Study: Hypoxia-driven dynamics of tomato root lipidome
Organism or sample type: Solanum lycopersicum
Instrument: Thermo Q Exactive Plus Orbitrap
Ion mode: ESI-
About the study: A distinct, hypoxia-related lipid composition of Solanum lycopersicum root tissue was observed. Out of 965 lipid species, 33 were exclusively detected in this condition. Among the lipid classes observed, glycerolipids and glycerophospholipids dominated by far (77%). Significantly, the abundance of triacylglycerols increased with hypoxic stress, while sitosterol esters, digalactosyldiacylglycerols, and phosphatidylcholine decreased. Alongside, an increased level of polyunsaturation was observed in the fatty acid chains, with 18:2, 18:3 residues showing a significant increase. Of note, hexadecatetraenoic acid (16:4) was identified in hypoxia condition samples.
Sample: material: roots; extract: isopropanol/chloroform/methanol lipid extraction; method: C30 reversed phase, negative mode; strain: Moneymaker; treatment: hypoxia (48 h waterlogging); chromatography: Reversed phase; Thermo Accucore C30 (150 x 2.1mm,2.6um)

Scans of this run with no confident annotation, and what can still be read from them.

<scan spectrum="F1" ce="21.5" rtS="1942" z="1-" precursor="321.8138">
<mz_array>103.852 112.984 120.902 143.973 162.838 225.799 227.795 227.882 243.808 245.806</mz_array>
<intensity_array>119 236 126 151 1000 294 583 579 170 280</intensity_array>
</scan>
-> Likely inorganic or metal-containing ion. Estimated probability 0.80.

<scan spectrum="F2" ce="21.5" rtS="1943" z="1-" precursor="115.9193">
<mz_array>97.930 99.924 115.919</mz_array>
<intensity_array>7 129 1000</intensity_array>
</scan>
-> Likely inorganic or metal-containing ion. A better scan would help confirm this. Estimated probability 0.78.

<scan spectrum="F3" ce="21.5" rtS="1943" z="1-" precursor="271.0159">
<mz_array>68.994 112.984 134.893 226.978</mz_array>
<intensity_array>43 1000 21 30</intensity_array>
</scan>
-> Likely inorganic or metal-containing ion. Estimated probability 0.80.

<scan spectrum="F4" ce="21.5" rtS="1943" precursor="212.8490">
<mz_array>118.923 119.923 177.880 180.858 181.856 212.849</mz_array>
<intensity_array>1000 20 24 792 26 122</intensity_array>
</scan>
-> Likely inorganic or metal-containing ion. Estimated probability 0.80. The spectrum may be mixed.

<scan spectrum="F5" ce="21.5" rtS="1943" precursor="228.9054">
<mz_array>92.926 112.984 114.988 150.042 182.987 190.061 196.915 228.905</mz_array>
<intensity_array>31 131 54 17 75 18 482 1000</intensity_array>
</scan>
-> Likely inorganic or metal-containing ion. Estimated probability 0.80.

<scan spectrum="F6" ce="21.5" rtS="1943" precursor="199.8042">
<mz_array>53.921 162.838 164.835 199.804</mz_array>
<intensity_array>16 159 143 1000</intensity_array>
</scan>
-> Likely inorganic or metal-containing ion. A better scan would help confirm this. Estimated probability 0.78.

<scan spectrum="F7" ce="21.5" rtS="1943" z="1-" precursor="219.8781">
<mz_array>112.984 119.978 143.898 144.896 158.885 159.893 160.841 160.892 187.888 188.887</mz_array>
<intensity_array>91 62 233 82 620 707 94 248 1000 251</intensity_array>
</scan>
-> Likely inorganic or metal-containing ion. Estimated probability 0.80.

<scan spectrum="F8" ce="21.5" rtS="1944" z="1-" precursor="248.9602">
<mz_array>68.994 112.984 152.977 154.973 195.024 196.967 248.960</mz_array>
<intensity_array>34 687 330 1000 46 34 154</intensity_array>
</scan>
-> Likely inorganic or metal-containing ion. Estimated probability 0.80.

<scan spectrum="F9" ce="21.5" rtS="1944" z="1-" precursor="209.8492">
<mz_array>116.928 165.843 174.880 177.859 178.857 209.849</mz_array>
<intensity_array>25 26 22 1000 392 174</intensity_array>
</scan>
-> Likely inorganic or metal-containing ion. Estimated probability 0.80.

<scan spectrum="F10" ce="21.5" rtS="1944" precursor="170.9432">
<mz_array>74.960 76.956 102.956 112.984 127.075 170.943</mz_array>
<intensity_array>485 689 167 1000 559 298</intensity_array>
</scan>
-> Likely inorganic or metal-containing ion. Estimated probability 0.80. The spectrum may be mixed.

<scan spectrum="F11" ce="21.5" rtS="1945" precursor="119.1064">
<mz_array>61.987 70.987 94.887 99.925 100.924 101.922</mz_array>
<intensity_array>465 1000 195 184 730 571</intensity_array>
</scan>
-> Likely inorganic or metal-containing ion. A better scan would help confirm this. Estimated probability 0.78. The spectrum may be mixed.

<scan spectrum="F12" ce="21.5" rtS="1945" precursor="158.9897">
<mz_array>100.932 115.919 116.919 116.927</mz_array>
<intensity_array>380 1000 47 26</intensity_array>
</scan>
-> Likely inorganic or metal-containing ion. Estimated probability 0.80. The spectrum may be mixed.

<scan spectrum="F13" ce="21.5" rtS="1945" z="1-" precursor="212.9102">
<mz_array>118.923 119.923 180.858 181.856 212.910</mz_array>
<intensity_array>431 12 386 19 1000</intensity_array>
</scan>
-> Likely inorganic or metal-containing ion. Estimated probability 0.80.

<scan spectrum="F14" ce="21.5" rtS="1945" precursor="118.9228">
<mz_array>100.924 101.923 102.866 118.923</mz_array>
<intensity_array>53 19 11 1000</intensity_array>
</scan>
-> Likely inorganic or metal-containing ion. A better scan would help confirm this. Estimated probability 0.78.

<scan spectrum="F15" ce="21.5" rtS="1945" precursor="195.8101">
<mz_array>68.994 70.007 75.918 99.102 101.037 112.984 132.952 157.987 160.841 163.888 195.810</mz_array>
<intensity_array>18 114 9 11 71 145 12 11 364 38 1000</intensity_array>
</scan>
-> Likely inorganic or metal-containing ion. Estimated probability 0.80.

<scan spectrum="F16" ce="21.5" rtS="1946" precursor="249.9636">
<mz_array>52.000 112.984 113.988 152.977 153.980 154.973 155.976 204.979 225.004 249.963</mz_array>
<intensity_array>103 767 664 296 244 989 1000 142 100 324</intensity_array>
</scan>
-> Likely inorganic or metal-containing ion. Estimated probability 0.80.

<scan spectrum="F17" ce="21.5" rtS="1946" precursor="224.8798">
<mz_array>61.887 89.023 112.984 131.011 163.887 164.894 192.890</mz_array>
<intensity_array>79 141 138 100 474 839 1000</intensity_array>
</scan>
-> Likely inorganic or metal-containing ion. Estimated probability 0.80.

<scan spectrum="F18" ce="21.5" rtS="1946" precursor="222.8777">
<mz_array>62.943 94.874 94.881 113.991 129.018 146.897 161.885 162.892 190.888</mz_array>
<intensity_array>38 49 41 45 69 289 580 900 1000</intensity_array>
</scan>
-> Likely inorganic or metal-containing ion. Estimated probability 0.80.

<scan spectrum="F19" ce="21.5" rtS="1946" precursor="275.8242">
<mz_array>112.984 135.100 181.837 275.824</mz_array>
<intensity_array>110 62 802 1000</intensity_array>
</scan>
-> Likely inorganic or metal-containing ion. A better scan would help confirm this. Estimated probability 0.78.
